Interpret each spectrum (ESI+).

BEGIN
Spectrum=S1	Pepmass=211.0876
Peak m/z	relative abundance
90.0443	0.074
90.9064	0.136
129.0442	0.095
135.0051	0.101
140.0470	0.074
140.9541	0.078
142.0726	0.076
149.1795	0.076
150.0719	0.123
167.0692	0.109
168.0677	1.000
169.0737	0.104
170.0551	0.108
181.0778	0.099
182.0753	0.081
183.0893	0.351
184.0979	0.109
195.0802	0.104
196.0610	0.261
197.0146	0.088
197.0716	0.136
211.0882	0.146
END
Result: C13H11N2O+; most likely C13H10N2O as [M+H]+. No structure assigned. It comes off at 1.0 min.

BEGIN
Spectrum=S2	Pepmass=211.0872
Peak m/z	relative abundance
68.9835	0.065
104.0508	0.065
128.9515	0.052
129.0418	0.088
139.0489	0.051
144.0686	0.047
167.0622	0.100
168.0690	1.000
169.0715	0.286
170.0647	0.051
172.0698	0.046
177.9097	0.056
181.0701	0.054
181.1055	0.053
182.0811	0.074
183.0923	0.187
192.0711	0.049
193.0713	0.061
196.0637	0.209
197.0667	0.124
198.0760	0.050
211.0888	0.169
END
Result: C13H11N2O+; most likely C13H10N2O as [M+H]+. No structure assigned. This scan alone may not settle the call. Confidence 0.84. It comes off at 2.1 min.
Ranked candidates: C[n+]1c2ccccc2nc2cc(O)ccc21 as [M]+, p=12%; Pyocyanin, C[n+]1c2ccccc2nc2c([O-])cccc21 as [M+H]+, p=8%; 1-Methoxyphenazine, COc1cccc2nc3ccccc3nc12 as [M+H]+, p=7%; something else, p=73%
Fragment ions: m/z 196.0637 C12H8N2O+•; m/z 183.0923 C12H11N2+ loss of CO; m/z 168.0690 C11H8N2+•

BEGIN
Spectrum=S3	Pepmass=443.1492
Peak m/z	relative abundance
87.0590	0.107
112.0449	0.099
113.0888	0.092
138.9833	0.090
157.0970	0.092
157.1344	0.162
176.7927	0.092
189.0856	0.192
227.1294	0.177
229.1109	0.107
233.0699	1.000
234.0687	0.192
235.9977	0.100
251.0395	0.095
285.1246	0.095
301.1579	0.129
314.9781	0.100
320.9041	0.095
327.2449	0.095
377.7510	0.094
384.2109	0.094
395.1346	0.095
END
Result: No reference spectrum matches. No confident formula. Fragments with one fitting formula: 157.1344 C8H17N2O+. It comes off at 2.7 min.

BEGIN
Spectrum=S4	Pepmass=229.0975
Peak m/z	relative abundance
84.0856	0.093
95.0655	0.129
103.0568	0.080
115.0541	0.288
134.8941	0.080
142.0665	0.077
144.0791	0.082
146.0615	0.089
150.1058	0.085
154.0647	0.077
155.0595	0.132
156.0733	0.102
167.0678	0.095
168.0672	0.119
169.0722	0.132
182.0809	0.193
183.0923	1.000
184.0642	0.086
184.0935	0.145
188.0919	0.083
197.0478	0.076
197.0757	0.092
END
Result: C13H13N2O2+; most likely C13H12N2O2 as [M+H]+. No structure assigned. Confidence 0.90. It comes off at 3.1 min.
Fragment ions: m/z 183.0923 C12H11N2+ loss of CH2O2; m/z 168.0672 C11H8N2+•; m/z 155.0595 C10H7N2+ loss of C3H6O2; m/z 154.0647 C11H8N+ loss of C2H5NO2; m/z 115.0541 C9H7+

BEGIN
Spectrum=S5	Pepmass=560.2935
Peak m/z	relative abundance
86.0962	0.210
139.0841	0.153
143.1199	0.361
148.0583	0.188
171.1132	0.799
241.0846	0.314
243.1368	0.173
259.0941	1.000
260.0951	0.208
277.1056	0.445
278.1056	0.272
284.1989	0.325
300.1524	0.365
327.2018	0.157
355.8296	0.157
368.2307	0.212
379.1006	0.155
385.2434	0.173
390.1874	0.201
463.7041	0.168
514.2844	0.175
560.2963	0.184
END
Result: Best ion formula, uncertain: C24H42N5O10+. Confidence 0.55. It comes off at 3.2 min.
Fragment ions: m/z 560.2963 C24H42N5O10+ (precursor); m/z 514.2844 C23H40N5O8+ loss of CH2O2; m/z 278.1056 C17H14N2O2+•; m/z 277.1056 C15H17O5+; m/z 243.1368 C16H19O2+; m/z 241.0846 C15H13O3+; m/z 171.1132 C8H15N2O2+; m/z 139.0841 C5H9N5+•; m/z 86.0962 C5H12N+

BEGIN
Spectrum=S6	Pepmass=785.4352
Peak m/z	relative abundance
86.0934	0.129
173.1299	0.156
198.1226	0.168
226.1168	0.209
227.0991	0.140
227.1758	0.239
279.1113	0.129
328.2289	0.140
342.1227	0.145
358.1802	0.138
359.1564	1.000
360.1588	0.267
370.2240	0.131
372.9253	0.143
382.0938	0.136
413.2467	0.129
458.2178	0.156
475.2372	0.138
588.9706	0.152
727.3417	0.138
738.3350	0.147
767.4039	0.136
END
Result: C35H61N8O12+; most likely C35H60N8O12 as [M+H]+. No structure assigned. This scan alone may not settle the call. Confidence 0.82. It comes off at 3.4 min.
Fragment ions: m/z 767.4039 C35H57N7O12+•; m/z 227.1758 C12H23N2O2+; m/z 198.1226 C9H16N3O2+

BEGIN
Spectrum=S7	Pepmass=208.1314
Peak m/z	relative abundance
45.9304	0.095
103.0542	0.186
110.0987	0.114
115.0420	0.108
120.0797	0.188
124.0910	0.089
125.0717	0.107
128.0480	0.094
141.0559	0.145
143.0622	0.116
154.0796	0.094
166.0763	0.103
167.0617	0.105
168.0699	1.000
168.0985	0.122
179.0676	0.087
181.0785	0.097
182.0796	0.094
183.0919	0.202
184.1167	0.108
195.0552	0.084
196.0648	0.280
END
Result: Best ion formula, uncertain: C12H18NO2+. This scan alone may not settle the call. Some main peaks are unassigned, so the spectrum may be mixed. It comes off at 3.5 min.

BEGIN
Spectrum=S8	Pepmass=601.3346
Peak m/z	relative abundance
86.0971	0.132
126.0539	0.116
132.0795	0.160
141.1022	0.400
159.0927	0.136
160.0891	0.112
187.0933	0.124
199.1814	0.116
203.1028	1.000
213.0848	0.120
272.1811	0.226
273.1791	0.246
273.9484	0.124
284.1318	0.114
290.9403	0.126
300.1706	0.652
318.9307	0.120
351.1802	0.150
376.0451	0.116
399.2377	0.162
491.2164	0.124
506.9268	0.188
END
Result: C30H45N6O7+; most likely C30H44N6O7 as [M+H]+. No structure assigned. This scan alone may not settle the call. Confidence 0.92. It comes off at 3.7 min.
Ranked candidates for C30H44N6O7 [M+H]+: CC(C)CC(N)C(=O)NC(Cc1c[nH]c2ccccc12)C(=O)NC(C(=O)N1CCCC1C(=O)NC(CO)C(=O)O)C(C)C (in silico), p=14%; CCC(C)C(N)C(=O)NC(Cc1c[nH]c2ccccc12)C(=O)NC(C(=O)N1CCCC1C(=O)NC(CO)C(=O)O)C(C)C (in silico), p=4%; something else, p=82%
Fragment ions: m/z 300.1706 C17H22N3O2+; m/z 199.1814 C11H23N2O+; m/z 160.0891 C11H12O+•; m/z 159.0927 C10H11N2+; m/z 141.1022 C7H13N2O+; m/z 132.0795 C9H10N+; m/z 126.0539 C6H8NO2+; m/z 86.0971 C5H12N+

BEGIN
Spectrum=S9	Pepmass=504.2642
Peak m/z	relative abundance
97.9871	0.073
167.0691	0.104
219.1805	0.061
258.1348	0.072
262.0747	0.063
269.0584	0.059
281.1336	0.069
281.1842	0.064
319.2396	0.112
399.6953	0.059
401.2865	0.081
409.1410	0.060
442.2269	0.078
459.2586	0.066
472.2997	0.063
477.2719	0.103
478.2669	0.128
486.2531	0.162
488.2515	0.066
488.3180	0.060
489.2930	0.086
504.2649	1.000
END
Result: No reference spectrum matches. No confident formula. Mass differences fit H2O to 486.2531. It comes off at 5.1 min.

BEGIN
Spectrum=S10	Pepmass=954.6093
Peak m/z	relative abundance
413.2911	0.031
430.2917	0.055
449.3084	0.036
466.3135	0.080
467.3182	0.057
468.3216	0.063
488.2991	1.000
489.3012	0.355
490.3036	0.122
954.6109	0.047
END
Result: Ion formula C52H86N2NaO12+; adduct and structure open. The selected precursor is its M+1 isotope peak. Confidence 0.98. It comes off at 5.1 min.

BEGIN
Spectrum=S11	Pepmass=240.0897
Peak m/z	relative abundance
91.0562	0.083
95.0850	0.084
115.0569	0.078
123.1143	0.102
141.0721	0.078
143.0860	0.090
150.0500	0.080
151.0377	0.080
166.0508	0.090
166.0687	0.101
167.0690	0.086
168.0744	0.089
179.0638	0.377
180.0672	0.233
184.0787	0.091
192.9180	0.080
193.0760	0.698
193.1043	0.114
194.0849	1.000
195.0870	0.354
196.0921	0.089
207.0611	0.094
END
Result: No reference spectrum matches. No confident formula. Mass differences fit CH2O2 to 194.0849, C2H4O2 to 180.0672. Fragments with one fitting formula: 95.0850 C7H11+. It comes off at 5.1 min.

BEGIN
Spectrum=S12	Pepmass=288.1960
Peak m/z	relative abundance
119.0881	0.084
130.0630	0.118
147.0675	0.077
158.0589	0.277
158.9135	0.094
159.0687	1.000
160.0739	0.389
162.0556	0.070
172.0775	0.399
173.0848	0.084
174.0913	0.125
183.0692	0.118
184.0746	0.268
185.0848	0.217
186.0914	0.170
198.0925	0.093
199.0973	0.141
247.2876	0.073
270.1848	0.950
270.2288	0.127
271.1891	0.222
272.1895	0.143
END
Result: Ion formula C18H26NO2+; adduct and structure open. This scan alone may not settle the call. Confidence 0.93. It comes off at 5.3 min.
Fragment ions: m/z 270.1848 C18H24NO+ loss of H2O; m/z 199.0973 C13H13NO+•; m/z 186.0914 C12H12NO+; m/z 174.0913 C11H12NO+; m/z 162.0556 C9H8NO2+; m/z 159.0687 C10H9NO+•; m/z 158.0589 C10H8NO+

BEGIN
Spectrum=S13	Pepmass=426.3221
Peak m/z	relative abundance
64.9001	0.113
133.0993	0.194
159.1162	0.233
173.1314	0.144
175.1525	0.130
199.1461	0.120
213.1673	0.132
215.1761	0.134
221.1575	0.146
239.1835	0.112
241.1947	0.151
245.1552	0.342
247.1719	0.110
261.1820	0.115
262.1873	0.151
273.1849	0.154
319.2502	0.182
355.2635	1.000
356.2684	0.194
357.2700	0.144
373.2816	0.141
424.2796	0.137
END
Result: [M+NH4]+ of C24H40O5; probably cholic acid, CC(CCC(=O)O)C1CCC2C3C(O)CC4CC(O)CCC4(C)C3CC(O)C12C or a near isomer. It comes off at 5.5 min.

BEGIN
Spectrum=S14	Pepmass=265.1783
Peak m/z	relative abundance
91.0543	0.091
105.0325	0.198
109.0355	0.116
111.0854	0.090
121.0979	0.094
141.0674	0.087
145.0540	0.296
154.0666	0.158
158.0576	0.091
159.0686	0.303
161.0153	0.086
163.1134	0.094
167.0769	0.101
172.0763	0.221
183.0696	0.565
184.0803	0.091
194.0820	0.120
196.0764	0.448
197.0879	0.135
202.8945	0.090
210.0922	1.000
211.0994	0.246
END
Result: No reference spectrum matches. No confident formula. Fragments with one fitting formula: 91.0543 C7H7+. It comes off at 6.0 min.

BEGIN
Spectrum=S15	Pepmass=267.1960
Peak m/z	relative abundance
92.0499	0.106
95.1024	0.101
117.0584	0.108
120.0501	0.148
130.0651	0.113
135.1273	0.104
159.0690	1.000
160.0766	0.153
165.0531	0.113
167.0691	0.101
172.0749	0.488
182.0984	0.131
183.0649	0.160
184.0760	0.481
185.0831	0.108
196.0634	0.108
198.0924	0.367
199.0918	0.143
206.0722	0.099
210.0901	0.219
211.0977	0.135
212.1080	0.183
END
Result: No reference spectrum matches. No confident formula. It comes off at 6.1 min.

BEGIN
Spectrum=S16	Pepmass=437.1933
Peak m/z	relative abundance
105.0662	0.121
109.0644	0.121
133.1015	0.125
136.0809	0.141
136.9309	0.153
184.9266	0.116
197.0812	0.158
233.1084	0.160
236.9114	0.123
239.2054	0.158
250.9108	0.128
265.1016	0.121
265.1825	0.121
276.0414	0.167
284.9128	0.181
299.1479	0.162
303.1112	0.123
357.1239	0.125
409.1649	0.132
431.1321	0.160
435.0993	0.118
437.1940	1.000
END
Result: Best ion formula, uncertain: C24H30NaO6+. This scan alone may not settle the call. It comes off at 6.1 min.

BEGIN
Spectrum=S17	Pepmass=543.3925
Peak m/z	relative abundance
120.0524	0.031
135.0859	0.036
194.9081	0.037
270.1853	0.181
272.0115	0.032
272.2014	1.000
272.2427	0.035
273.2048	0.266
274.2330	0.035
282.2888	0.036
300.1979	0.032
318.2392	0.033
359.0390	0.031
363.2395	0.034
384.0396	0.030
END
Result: Best ion formula, uncertain: C36H51N2O2+. This scan alone may not settle the call. Confidence 0.83. It comes off at 6.2 min.
Fragment ions: m/z 272.2014 C18H26NO+; m/z 270.1853 C18H24NO+

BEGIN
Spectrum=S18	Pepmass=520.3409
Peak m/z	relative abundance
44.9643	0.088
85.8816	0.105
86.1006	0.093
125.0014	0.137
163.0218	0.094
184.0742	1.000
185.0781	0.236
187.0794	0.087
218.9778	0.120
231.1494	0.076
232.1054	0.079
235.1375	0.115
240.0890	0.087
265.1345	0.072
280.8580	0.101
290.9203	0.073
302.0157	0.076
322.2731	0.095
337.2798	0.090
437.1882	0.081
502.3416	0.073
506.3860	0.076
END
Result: Tentatively the lipid LPC 18:2 (C26H50NO7P, [M+H]+). Confidence 0.57. It comes off at 6.5 min.
Fragment ions: m/z 322.2731 C20H36NO2+

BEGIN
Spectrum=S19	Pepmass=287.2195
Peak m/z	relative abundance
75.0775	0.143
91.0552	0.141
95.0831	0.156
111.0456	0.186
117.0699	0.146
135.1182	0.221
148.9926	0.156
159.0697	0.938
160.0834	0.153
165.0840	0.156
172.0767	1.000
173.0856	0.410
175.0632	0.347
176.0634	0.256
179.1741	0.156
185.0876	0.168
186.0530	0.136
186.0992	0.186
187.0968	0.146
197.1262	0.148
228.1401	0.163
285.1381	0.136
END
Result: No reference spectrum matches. No confident formula. It comes off at 6.7 min.

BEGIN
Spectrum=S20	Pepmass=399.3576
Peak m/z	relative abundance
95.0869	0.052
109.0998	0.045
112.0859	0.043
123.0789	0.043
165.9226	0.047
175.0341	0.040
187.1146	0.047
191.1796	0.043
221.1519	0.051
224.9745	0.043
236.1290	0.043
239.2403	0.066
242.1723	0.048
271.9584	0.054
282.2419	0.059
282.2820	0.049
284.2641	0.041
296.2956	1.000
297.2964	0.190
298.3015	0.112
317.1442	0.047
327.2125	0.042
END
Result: C23H47N2O3+; most likely C23H46N2O3 as [M+H]+. No structure assigned. Class: Carboxylic acids and derivatives. Confidence 0.90. It comes off at 6.7 min.
Ranked candidates for C23H46N2O3 [M+H]+: pendecamaine, CCCCCCCCCCCCCCCC(=O)NCCC[N+](C)(C)CC(=O)[O-], p=50%; something else, p=50%
Fragment ions: m/z 296.2956 C19H38NO+; m/z 282.2419 C17H32NO2+; m/z 191.1796 C14H23+; m/z 109.0998 C8H13+

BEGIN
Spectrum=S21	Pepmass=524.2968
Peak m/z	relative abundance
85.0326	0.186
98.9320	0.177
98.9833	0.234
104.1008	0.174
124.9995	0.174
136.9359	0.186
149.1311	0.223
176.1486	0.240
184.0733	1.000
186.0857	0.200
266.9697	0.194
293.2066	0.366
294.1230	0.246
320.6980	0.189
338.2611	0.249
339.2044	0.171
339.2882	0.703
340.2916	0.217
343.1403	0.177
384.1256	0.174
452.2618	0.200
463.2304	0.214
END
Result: Tentatively the lipid LPS 18:1 (C24H46NO9P, [M+H]+). This scan alone may not settle the call. Confidence 0.54. It comes off at 6.9 min.
Fragment ions: m/z 463.2304 C21H38NO8P+•; m/z 339.2882 C21H39O3+; m/z 339.2044 C18H29NO5+•; m/z 184.0733 C5H15NO4P+; m/z 149.1311 C11H17+; m/z 124.9995 C2H6O4P+; m/z 98.9833 H4O4P+

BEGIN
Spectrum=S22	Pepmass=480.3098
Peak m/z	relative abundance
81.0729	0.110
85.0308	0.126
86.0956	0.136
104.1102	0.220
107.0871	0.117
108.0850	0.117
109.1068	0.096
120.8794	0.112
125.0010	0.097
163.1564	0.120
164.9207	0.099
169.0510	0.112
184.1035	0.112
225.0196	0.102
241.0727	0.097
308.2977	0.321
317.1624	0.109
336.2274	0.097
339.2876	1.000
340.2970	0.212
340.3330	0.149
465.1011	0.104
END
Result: Best ion formula, uncertain: C23H47NO7P+. It comes off at 6.9 min.

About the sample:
Source: Pseudomonas aeruginosa
Mass spectrometer: maXis
Strain: PACF08
Treatment: bicarbonate
Dataset: Bicarbonate and Pseudomonas 3D
Keywords: 3D Microbial culture
